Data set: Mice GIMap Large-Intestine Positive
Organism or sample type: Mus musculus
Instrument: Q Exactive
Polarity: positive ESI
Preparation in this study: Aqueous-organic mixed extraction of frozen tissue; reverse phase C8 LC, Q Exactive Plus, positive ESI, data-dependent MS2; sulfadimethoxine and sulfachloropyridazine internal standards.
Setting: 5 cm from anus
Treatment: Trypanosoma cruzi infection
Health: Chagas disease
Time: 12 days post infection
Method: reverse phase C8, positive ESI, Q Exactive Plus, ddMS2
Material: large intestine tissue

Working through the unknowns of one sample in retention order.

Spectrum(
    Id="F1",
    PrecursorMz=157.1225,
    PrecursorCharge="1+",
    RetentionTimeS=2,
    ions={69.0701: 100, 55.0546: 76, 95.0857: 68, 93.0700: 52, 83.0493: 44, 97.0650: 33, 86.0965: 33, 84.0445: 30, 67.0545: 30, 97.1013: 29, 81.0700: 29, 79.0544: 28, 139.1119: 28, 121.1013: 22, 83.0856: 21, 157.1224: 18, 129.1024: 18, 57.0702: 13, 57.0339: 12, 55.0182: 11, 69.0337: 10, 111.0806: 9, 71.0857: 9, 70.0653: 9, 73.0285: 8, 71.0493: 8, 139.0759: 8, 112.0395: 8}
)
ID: Mass differences fit H2O to 139.1119, 2 H2O to 121.1013, C2H4O2 to 97.1013. By mass alone: 139.1119 C9H15O+, 129.1024 C6H13N2O+, 111.0806 C7H11O+, 97.1013 C7H13+, 97.0650 C6H9O+, 95.0857 C7H11+, 86.0965 C5H12N+, 84.0445 C4H6NO+, 83.0856 C6H11+, 83.0493 C5H7O+, 81.0700 C6H9+, 73.0285 C3H5O2+, 71.0857 C5H11+, 71.0493 C4H7O+, 69.0701 C5H9+, 69.0337 C4H5O+, 67.0545 C5H7+, 57.0702 C4H9+, 57.0339 C3H5O+, 55.0546 C4H7+, 55.0182 C3H3O+. Commonly read as 86.0965 (leucine or isoleucine immonium), 84.0445 (glutamate or glutamine fragment), though other structures fit.

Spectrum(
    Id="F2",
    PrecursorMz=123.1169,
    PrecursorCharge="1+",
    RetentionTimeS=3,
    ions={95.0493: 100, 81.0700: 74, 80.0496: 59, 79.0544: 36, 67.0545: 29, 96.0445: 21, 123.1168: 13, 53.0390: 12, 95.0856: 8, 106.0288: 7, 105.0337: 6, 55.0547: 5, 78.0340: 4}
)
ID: Ion formula C9H15+; adduct and structure open.

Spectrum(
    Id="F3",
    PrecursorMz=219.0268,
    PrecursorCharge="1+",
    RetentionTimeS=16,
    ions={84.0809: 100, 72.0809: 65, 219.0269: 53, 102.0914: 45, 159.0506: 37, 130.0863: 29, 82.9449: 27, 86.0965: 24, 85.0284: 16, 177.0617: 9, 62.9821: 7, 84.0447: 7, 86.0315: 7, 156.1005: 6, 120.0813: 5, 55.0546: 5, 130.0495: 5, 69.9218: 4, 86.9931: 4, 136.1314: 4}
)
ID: By mass alone: 130.0495 C5H8NO3+, 85.0284 C4H5O2+, 84.0447 C4H6NO+.

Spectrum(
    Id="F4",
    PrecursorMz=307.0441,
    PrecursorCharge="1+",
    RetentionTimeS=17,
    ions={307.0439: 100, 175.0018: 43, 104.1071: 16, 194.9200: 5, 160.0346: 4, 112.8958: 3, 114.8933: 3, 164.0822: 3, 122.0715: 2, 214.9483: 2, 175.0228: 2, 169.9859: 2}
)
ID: [M+K]+ of C10H12N4O5; best candidate, uncertain: Inosine, O=c1nc[nH]c2c1ncn2C1OC(CO)C(O)C1O. Another ion of the same compound would help confirm this.
Peak assignments: 122.0715 C6H8N3+ (loss of C4H4KNO5) | 160.0346 C4H6N3O4+ (loss of C6H6KNO) | 164.0822 C8H10N3O+ (loss of C2H2KNO4) | 169.9859 C4H5KNO4+ (loss of C6H7N3O) | 175.0018 C5H4KN4O+ (loss of C5H8O4) | 307.0439 precursor

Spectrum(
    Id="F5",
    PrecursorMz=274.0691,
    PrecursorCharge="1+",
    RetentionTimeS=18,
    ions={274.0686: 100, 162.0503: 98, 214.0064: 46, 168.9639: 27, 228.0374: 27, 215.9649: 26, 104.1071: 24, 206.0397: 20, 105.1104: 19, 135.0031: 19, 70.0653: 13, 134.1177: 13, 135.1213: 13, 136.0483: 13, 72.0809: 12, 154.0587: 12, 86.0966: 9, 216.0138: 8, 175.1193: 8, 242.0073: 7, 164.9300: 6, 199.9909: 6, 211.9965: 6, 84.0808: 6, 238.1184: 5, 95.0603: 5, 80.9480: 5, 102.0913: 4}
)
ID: By mass alone: 134.1177 C6H16NO2+, 104.1071 C5H14NO+, 86.0966 C5H12N+, 84.0808 C5H10N+, 72.0809 C4H10N+, 70.0653 C4H8N+. Commonly read as 104.1071 (choline), though other structures fit.

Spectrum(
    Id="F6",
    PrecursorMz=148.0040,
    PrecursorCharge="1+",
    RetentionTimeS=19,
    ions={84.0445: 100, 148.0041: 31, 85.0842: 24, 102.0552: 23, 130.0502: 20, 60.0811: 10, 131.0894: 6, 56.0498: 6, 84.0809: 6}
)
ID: Ion formula C2H7NNaO3S+; adduct and structure open. Another ion of the same compound would help confirm this. Some main peaks are unassigned, so the spectrum may be mixed.

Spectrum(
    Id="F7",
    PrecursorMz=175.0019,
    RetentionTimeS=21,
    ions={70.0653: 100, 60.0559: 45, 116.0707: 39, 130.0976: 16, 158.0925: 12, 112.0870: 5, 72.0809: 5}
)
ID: Unassigned.

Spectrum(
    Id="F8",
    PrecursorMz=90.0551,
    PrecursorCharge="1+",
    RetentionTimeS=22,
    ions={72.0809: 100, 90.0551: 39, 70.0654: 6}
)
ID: Ion formula C3H8NO2+; adduct and structure open. Some main peaks are unassigned, so the spectrum may be mixed.

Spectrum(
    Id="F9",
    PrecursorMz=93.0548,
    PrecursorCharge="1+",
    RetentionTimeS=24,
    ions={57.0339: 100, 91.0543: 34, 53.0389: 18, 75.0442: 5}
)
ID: [M+H]+ of C3H8O3; best candidate, uncertain: Glycerol, OCC(O)CO. Likely class: Organooxygen compounds.
Possible structures for C3H8O3 [M+H]+ (probability): Glycerol, OCC(O)CO, p=0.57 | not listed, p=0.43
Peak assignments: 57.0339 C3H5O+ (loss of 2 H2O) | 75.0442 C3H7O2+ (loss of H2O)

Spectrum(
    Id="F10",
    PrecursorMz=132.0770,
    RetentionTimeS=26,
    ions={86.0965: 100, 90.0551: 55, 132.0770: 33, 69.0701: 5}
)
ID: Ion formula C4H10N3O2+; adduct and structure open. Some main peaks are unassigned, so the spectrum may be mixed.

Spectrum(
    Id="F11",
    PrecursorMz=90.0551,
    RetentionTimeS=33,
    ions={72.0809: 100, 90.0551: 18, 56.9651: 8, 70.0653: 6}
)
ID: Ion formula C3H8NO2+; adduct and structure open. May be an in-source fragment. Some main peaks are unassigned, so the spectrum may be mixed.

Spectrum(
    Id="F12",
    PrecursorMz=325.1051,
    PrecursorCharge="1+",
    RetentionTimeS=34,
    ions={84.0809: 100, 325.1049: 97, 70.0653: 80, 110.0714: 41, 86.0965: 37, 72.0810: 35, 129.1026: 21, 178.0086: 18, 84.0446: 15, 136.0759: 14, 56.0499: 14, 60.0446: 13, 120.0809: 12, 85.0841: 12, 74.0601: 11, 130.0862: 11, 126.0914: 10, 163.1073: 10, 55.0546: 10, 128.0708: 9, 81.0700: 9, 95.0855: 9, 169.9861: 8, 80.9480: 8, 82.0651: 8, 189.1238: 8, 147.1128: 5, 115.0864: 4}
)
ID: By mass alone: 163.1073 C6H15N2O3+, 136.0759 C8H10NO+, 130.0862 C6H12NO2+, 129.1026 C6H13N2O+, 128.0708 C6H10NO2+, 126.0914 C7H12NO+, 120.0809 C8H10N+, 110.0714 C5H8N3+, 95.0855 C7H11+, 86.0965 C5H12N+, 84.0809 C5H10N+, 84.0446 C4H6NO+, 82.0651 C5H8N+, 81.0700 C6H9+, 74.0601 C3H8NO+, 72.0810 C4H10N+, 70.0653 C4H8N+, 60.0446 C2H6NO+, 56.0499 C3H6N+, 55.0546 C4H7+. Commonly read as 110.0714 (histidine immonium), 86.0965 (leucine or isoleucine immonium), 84.0809 (lysine or pipecolate immonium), though other structures fit.

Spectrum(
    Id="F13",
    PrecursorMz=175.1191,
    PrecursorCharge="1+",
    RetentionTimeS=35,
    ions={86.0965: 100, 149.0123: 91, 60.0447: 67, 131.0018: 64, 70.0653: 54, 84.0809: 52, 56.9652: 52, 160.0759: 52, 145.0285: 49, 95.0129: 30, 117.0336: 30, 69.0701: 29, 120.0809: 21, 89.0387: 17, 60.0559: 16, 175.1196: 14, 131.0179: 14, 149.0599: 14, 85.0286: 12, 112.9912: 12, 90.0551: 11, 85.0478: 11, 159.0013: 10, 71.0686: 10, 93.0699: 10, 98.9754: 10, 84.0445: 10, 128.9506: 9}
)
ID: C6H15N4O2+; most likely C6H14N4O2 as [M+H]+. No structure assigned. Some main peaks are unassigned, so the spectrum may be mixed.

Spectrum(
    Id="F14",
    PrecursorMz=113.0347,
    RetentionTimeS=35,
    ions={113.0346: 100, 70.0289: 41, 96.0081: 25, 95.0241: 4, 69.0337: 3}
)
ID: Likely Uracil, O=c1cc[nH]c(=O)[nH]1 (C4H4N2O2, [M+H]+). Likely class: Diazines.
Possible structures for C4H4N2O2 [M+H]+ (probability): Uracil, O=c1cc[nH]c(=O)[nH]1, p=0.80 | not listed, p=0.20
Peak assignments: 70.0289 C3H4NO+ (loss of HNCO) | 95.0241 C4H3N2O+ (loss of H2O) | 96.0081 C4H2NO2+ (loss of NH3) | 113.0346 precursor

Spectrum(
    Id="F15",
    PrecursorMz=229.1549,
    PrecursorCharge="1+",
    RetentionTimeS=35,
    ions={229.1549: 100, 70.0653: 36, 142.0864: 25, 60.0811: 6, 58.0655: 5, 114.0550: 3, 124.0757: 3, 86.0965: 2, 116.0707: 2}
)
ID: [M]+ of C11H21N2O3; best candidate, uncertain: Tmap, CC(C(=O)N1CCCC1C(=O)[O-])[N+](C)(C)C.
Possible structures for C11H20N2O3 [M]+ (probability): Tmap, CC(C(=O)N1CCCC1C(=O)[O-])[N+](C)(C)C, p=0.69 | not listed, p=0.31
Peak assignments: 58.0655 C3H8N+ (loss of C8H13NO3) | 60.0811 C3H10N+ (loss of C8H11NO3) | 70.0653 C4H8N+ (loss of C7H13NO3) | 86.0965 C5H12N+ (loss of C6H9NO3) | 114.0550 C5H8NO2+ (loss of C6H13NO) | 116.0707 C5H10NO2+ (loss of C6H11NO) | 124.0757 C7H10NO+ (loss of C4H11NO2) | 142.0864 C7H12NO2+ (loss of C4H9NO) | 229.1549 precursor

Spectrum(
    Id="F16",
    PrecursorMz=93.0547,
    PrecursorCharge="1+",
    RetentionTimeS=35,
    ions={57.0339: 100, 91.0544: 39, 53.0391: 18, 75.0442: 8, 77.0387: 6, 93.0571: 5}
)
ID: [M+H]+ of C3H8O3; best candidate, uncertain: Glycerol, OCC(O)CO.
Possible structures for C3H8O3 [M+H]+ (probability): Glycerol, OCC(O)CO, p=0.57 | not listed, p=0.43
Peak assignments: 57.0339 C3H5O+ (loss of 2 H2O) | 75.0442 C3H7O2+ (loss of H2O)

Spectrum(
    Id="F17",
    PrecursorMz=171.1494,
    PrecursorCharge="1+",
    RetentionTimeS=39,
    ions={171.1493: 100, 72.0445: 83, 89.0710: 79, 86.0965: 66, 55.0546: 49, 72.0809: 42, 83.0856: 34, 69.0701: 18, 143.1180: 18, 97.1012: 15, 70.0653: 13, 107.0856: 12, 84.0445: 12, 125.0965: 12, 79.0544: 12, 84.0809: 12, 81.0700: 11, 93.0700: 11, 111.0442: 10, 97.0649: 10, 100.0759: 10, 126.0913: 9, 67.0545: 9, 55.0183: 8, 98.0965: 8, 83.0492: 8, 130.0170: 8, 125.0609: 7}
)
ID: C9H19N2O+; most likely C9H18N2O as [M+H]+. No structure assigned.
Possible structures for C9H18N2O [M+H]+ (probability): 3-Cyclohexyl-1,1-dimethylurea, CN(C)C(=O)NC1CCCCC1, p=0.15 | [(E)-hex-2-enyl] N,N-dimethylcarbamimidate, CCCC=CCOC(=N)N(C)C, p=0.04 | not listed, p=0.81
Peak assignments: 55.0183 C3H3O+ (loss of C6H16N2) | 55.0546 C4H7+ (loss of C5H12N2O) | 67.0545 C5H7+ (loss of C4H12N2O) | 69.0701 C5H9+ (loss of C4H10N2O) | 70.0653 C4H8N+ (loss of C5H11NO) | 72.0445 C3H6NO+ (loss of C6H13N) | 72.0809 C4H10N+ (loss of C5H9NO) | 79.0544 C6H7+ (loss of C3H12N2O) | 81.0700 C6H9+ (loss of C3H10N2O) | 83.0492 C5H7O+ (loss of C4H12N2) | 83.0856 C6H11+ (loss of C3H8N2O) | 84.0445 C4H6NO+ (loss of C5H13N) | 84.0809 C5H10N+ (loss of C4H9NO) | 86.0965 C5H12N+ (loss of C4H7NO) | 89.0710 C3H9N2O+ (loss of C6H10) | 93.0700 C7H9+ (loss of C2H10N2O) | 97.0649 C6H9O+ (loss of C3H10N2) | 97.1012 C7H13+ (loss of C2H6N2O) | 98.0965 C6H12N+ (loss of C3H7NO) | 100.0759 C5H10NO+ (loss of C4H9N) | 107.0856 C8H11+ (loss of CH8N2O) | 125.0965 C8H13O+ (loss of CH6N2) | 126.0913 C7H12NO+ (loss of C2H7N) | 143.1180 C7H15N2O+ (loss of C2H4) | 171.1493 precursor

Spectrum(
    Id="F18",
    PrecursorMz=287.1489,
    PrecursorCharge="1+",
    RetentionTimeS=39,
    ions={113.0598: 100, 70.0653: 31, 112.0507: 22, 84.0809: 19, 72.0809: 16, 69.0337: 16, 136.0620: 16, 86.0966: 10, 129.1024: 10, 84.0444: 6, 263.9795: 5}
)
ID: By mass alone: 136.0620 C5H6N5+, 129.1024 C6H13N2O+, 113.0598 C6H9O2+, 112.0507 C4H6N3O+, 86.0966 C5H12N+, 84.0809 C5H10N+, 84.0444 C4H6NO+, 72.0809 C4H10N+, 70.0653 C4H8N+, 69.0337 C4H5O+. Commonly read as 136.0620 (protonated adenine), 84.0809 (lysine or pipecolate immonium), 70.0653 (proline immonium), though other structures fit.

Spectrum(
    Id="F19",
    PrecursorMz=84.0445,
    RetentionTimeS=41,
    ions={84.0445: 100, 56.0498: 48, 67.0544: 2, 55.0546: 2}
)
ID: C4H6NO+; most likely C4H5NO as [M+H]+. No structure assigned.
Peak assignments: 56.0498 C3H6N+ (loss of CO) | 84.0445 precursor
